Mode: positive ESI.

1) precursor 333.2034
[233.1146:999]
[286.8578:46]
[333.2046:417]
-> No confident formula. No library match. RT = 4.8 min

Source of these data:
Species: Euphorbiaceae
Acquired on: Q-Exactive Plus
Preparation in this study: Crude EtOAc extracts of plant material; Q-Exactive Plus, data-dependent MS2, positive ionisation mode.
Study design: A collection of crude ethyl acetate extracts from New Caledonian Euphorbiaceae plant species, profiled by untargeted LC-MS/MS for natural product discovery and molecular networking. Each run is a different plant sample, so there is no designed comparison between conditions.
Sample metadata: material: plant crude extract; setting: New Caledonia; extract: ethyl acetate; method: Q-Exactive Plus, ddMS2, positive mode
Data set: New Caledonian Euphorbiaceae part1
MassIVE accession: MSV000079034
